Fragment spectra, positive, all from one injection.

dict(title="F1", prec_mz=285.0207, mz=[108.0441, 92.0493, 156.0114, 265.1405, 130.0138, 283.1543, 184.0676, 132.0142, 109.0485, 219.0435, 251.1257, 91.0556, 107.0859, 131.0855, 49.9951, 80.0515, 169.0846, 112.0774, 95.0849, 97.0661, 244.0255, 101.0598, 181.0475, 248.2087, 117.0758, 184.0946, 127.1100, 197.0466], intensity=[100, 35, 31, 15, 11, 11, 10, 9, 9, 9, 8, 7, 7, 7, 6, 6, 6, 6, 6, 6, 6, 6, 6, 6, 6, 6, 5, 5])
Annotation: Tentatively Sulfachloropyridazine, Nc1ccc(S(=O)(=O)Nc2ccc(Cl)nn2)cc1 or a related isomer (C10H9ClN4O2S, [M+H]+). Class: Benzene and substituted derivatives. tR 2.6 min.
Assigned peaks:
92.0493 C6H6N+
108.0441 C6H6NO+
156.0114 C6H6NO2S+
219.0435 C10H8ClN4+ (loss of H2O2S)
Possible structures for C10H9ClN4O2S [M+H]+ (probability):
0.35 Sulfachloropyridazine, Nc1ccc(S(=O)(=O)Nc2ccc(Cl)nn2)cc1
0.14 Sulfaclozine, Nc1ccc(S(=O)(=O)Nc2cncc(Cl)n2)cc1
0.51 something else

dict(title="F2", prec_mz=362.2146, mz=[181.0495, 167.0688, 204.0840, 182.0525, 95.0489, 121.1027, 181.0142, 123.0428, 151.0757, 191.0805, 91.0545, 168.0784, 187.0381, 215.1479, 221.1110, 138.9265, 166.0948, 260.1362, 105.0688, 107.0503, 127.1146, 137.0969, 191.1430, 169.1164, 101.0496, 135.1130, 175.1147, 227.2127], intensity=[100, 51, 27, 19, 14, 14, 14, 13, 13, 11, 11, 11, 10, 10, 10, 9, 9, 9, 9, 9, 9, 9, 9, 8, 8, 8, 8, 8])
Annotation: Low-mass fragments fit 137.0969 C9H13O+, 91.0545 C7H7+. tR 2.8 min.

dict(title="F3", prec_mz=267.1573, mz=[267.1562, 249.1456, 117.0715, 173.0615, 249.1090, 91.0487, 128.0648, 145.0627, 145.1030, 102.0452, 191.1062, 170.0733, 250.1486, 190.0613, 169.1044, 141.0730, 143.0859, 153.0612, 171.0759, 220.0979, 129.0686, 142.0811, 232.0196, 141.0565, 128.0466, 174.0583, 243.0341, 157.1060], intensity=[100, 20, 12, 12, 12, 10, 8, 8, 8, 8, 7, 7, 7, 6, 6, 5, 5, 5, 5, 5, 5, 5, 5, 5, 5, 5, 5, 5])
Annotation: Unassigned. tR 2.9 min.

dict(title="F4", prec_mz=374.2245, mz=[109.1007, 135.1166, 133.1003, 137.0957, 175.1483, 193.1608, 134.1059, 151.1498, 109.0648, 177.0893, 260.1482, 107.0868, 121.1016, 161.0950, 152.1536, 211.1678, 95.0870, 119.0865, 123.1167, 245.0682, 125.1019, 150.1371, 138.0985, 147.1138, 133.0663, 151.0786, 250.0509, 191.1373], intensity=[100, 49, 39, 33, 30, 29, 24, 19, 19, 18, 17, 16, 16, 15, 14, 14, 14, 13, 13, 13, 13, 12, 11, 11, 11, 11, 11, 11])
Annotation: Low-mass fragments fit 135.1166 C10H15+, 123.1167 C9H15+, 121.1016 C9H13+, 119.0865 C9H11+, 109.1007 C8H13+. tR 3.0 min.

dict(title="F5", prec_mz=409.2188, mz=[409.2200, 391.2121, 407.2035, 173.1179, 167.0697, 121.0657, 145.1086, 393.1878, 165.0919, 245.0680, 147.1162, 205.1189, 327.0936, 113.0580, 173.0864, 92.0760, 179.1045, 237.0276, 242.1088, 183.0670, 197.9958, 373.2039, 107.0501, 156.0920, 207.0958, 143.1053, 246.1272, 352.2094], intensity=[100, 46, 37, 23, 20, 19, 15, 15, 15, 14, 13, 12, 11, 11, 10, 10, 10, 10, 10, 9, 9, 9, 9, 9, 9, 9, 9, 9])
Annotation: Low-mass fragments fit 173.1179 C9H17O3+, 147.1162 C11H15+, 121.0657 C8H9O+, 107.0501 C7H7O+. tR 3.1 min.

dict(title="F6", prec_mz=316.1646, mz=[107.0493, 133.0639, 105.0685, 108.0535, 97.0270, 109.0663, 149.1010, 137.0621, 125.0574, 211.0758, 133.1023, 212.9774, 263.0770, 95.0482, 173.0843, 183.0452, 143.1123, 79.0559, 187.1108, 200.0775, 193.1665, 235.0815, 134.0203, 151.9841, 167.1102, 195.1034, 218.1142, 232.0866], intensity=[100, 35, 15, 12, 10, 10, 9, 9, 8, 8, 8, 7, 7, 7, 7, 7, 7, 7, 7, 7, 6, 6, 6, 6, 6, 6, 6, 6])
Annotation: Ranked ion formulas (unconfirmed): C17H22N3O3+ (score 0.15, explains 57%). tR 3.2 min.

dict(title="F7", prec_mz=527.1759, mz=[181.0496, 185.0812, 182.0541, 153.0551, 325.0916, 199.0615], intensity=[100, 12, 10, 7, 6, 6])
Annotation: Tentatively COc1cc(C(=O)OCC2OC(Oc3cc(OC)c(OC)c(OC)c3)C(O)C(O)C2O)cc(OC)c1O or a related isomer (C24H30O13, [M+H]+). Class: Tannins. tR 3.3 min.
Assigned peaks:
153.0551 C8H9O3+
181.0496 C9H9O4+
185.0812 C9H13O4+
199.0615 C9H11O5+
325.0916 C15H17O8+
Possible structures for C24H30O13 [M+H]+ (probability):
0.12 COc1cc(C(=O)OCC2OC(Oc3cc(OC)c(OC)c(OC)c3)C(O)C(O)C2O)cc(OC)c1O
0.04 COc1cc(OC)c(OC2OC(COC(=O)c3cc(OC)c(O)c(OC)c3)C(O)C(O)C2O)c(OC)c1 (in silico)
0.84 something else

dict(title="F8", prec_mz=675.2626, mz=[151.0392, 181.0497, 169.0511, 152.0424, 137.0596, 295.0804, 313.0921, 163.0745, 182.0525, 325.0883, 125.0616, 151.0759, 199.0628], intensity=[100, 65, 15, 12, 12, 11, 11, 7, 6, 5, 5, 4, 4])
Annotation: Tentatively COc1cc(CC(CO)C(CO)Cc2ccc(OC3OC(COC(=O)c4ccc(O)c(OC)c4)C(O)C(O)C3O)c(OC)c2)ccc1O or a related isomer (C34H42O14, [M+H]+). Class: Lignan glycosides. tR 3.5 min.
Assigned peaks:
137.0596 C8H9O2+
151.0392 C8H7O3+
151.0759 C9H11O2+
163.0745 C10H11O2+
181.0497 C9H9O4+
295.0804 C14H15O7+
313.0921 C14H17O8+
Possible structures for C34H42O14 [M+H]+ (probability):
0.56 COc1cc(CC(CO)C(CO)Cc2ccc(OC3OC(COC(=O)c4ccc(O)c(OC)c4)C(O)C(O)C3O)c(OC)c2)ccc1O
0.44 something else

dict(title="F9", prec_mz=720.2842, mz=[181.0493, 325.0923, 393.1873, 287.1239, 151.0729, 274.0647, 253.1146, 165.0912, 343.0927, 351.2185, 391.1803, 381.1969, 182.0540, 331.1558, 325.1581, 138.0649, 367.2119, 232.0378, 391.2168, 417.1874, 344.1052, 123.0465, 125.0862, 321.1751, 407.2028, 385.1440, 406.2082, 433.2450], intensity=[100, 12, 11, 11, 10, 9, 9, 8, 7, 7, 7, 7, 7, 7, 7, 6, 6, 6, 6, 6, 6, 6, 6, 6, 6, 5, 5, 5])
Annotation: Likely formula C35H42O15 ([M+NH4]+, ion C35H46NO15+). A better scan would help confirm this. tR 3.5 min.
Assigned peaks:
165.0912 C10H13O2+
181.0493 C9H9O4+
325.0923 C15H17O8+
325.1581 C24H21O+
331.1558 C19H23O5+
351.2185 C20H31O5+
367.2119 C20H31O6+
385.1440 C25H21O4+
391.1803 C14H31O12+
393.1873 C28H25O2+
406.2082 C18H32NO9+
433.2450 C21H37O9+
Possible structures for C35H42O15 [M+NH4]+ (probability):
0.08 COc1cc(CC2COC(c3ccc(OC4OC(COC(=O)c5cc(OC)c(O)c(OC)c5)C(O)C(O)C4O)c(OC)c3)C2CO)ccc1O
0.07 COc1cc(C2c3cc(O)c(OC)cc3CC(CO)C2COC2OC(COC(=O)c3cc(OC)c(O)c(OC)c3)C(O)C(O)C2O)ccc1O
0.85 something else

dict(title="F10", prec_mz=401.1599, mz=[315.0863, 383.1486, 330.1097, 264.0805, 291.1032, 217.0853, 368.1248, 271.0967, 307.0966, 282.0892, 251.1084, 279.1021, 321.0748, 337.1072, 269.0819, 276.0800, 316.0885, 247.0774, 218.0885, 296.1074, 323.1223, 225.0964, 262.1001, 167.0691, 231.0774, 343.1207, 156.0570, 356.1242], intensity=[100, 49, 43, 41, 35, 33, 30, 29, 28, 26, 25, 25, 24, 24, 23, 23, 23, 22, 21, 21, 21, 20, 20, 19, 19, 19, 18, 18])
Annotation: Tentatively syringaresinol, COc1cc(C2OCC3C(c4cc(OC)c(O)c(OC)c4)OCC23)cc(OC)c1O or a related isomer (C22H26O8, [M+H-H2O]+). tR 3.6 min.
Assigned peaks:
156.0570 C11H8O+•
217.0853 C13H13O3+
225.0964 C8H17O7+
251.1084 C17H15O2+
262.1001 C18H14O2+•
269.0819 C16H13O4+
271.0967 C16H15O4+
279.1021 C18H15O3+
282.0892 C17H14O4+•
291.1032 C19H15O3+
307.0966 C19H15O4+ (loss of C3H10O3)
315.0863 C17H15O6+ (loss of C5H10O)
321.0748 C19H13O5+ (loss of C3H12O2)
330.1097 C18H18O6+•
337.1072 C20H17O5+ (loss of C2H8O2)
356.1242 C20H20O6+•
368.1248 C21H20O6+•
383.1486 C22H23O6+ (loss of H2O)
Possible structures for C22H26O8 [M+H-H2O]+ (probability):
0.29 syringaresinol, COc1cc(C2OCC3C(c4cc(OC)c(O)c(OC)c4)OCC23)cc(OC)c1O
0.71 something else

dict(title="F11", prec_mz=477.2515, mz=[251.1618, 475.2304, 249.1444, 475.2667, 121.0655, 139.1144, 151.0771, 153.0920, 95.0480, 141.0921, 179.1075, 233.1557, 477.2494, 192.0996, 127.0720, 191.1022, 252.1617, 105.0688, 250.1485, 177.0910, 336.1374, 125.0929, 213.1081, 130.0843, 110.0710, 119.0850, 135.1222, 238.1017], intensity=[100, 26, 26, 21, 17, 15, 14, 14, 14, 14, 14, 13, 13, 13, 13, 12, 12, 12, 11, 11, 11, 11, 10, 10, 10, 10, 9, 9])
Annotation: Best ion formula, uncertain: C26H37O8+. A better scan would help confirm this. tR 3.9 min.

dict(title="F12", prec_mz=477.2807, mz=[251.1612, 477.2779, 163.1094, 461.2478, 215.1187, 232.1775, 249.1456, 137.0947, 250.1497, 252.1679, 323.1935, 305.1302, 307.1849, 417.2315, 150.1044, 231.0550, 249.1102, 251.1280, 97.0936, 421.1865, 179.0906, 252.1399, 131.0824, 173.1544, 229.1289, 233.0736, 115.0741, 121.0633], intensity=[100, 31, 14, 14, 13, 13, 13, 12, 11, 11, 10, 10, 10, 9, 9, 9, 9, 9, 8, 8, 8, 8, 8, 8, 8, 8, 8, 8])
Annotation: Low-mass fragments fit 173.1544 C10H21O2+. tR 3.9 min.

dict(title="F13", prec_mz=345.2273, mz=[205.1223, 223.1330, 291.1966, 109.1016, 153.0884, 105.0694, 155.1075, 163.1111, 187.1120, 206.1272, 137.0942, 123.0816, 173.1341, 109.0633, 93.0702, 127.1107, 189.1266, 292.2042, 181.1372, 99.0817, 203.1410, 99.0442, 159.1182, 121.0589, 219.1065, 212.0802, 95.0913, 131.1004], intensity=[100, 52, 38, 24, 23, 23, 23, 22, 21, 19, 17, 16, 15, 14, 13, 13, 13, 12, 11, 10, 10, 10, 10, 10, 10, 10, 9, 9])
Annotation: Mass differences fit 3 H2O to 291.1966. Low-mass fragments fit 155.1075 C9H15O2+, 109.1016 C8H13+, 105.0694 C8H9+, 93.0702 C7H9+. tR 4.0 min.

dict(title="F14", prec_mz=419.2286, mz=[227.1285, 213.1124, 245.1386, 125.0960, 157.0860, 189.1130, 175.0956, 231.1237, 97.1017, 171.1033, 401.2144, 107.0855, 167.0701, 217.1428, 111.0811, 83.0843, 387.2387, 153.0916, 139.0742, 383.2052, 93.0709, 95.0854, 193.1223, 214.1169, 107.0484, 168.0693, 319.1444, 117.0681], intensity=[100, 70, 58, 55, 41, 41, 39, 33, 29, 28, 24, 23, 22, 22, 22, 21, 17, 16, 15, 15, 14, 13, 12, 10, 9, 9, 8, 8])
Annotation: Best ion formula, uncertain: C20H35O9+. tR 4.1 min.
Assigned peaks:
93.0709 C7H9+
95.0854 C7H11+
97.1017 C7H13+
107.0484 C7H7O+
107.0855 C8H11+
111.0811 C7H11O+
125.0960 C8H13O+
153.0916 C9H13O2+
157.0860 C8H13O3+
167.0701 C9H11O3+
175.0956 C8H15O4+
189.1130 C9H17O4+
193.1223 C12H17O2+
213.1124 C11H17O4+
217.1428 C11H21O4+
227.1285 C12H19O4+
231.1237 C11H19O5+
245.1386 C12H21O5+
383.2052 C20H31O7+ (loss of 2 H2O)

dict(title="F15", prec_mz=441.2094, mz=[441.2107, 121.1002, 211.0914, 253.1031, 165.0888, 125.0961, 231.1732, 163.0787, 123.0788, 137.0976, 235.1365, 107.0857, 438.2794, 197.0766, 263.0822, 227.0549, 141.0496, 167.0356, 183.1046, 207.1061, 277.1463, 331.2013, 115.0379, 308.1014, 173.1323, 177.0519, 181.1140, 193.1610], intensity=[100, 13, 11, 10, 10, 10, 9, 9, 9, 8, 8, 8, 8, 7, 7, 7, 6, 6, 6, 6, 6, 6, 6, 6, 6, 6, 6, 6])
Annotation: The ion is C20H34NaO9+. Another ion of the same compound would help confirm this. tR 4.1 min.

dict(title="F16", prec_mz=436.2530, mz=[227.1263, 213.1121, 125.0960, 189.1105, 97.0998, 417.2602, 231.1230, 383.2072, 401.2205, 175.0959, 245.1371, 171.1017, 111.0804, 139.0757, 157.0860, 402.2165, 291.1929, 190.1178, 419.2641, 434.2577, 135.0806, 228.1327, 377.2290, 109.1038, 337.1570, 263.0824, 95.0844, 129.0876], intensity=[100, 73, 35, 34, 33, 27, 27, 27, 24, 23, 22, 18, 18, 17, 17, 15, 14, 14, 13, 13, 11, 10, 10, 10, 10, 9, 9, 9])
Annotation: The ion is C20H38NO9+. tR 4.1 min.

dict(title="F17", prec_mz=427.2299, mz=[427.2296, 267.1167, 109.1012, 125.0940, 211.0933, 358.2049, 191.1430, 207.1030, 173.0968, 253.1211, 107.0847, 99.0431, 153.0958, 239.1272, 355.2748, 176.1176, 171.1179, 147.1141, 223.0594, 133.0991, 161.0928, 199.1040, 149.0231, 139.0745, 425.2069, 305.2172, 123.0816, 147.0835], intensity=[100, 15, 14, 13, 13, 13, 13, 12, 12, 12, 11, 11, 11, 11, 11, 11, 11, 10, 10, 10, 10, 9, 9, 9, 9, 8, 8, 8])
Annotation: Best ion formula, uncertain: C20H36NaO8+. Another ion of the same compound would help confirm this. tR 4.1 min.
Assigned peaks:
99.0431 C5H7O2+
107.0847 C8H11+
109.1012 C8H13+
125.0940 C6H14NaO+
139.0745 C8H11O2+
149.0231 C8H5O3+
161.0928 C9H14NaO+
171.1179 C13H15+
173.0968 C12H13O+
191.1430 C13H19O+
207.1030 C12H15O3+
211.0933 C9H16NaO4+
223.0594 C11H11O5+
239.1272 C13H19O4+
427.2296 C20H36NaO8+ precursor

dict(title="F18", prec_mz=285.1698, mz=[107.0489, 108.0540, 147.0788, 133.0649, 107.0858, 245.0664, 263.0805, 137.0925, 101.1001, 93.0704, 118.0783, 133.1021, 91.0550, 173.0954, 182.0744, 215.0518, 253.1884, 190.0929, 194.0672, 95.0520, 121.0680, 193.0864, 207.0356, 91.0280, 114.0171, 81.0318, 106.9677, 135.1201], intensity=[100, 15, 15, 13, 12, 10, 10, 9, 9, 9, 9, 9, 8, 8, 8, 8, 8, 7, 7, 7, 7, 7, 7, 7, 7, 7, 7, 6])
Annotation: Best ion formula, uncertain: C15H25O5+. tR 4.3 min.
Assigned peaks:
91.0550 C7H7+
93.0704 C7H9+
107.0489 C7H7O+
107.0858 C8H11+
133.0649 C9H9O+
133.1021 C10H13+
173.0954 C12H13O+
Possible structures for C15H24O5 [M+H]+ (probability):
0.31 3-[4-(2-propan-2-yloxyethoxymethyl)phenoxy]propane-1,2-diol, CC(C)OCCOCc1ccc(OCC(O)CO)cc1
0.69 something else

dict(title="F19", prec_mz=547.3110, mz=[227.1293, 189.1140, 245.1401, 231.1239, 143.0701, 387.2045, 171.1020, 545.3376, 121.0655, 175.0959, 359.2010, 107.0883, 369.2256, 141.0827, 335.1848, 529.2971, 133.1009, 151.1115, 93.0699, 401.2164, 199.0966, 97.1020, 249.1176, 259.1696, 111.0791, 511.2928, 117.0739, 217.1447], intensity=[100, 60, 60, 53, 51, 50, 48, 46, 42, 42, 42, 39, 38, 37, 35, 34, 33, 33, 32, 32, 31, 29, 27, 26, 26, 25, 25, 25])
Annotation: Best ion formula, uncertain: C27H47O11+. A better scan would help confirm this. tR 4.8 min.

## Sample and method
Organism or sample type: Homo sapiens
Mass spectrometer: maXis
Study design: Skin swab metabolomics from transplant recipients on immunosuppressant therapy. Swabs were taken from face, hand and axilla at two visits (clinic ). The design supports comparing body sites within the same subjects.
Time: lab visit
Side: Left
Method: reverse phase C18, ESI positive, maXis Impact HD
Clinical group: transplant recipients, chronic illness
Treatment: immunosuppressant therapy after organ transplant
Material: hand skin swab
Extract: methanol 100%
Title: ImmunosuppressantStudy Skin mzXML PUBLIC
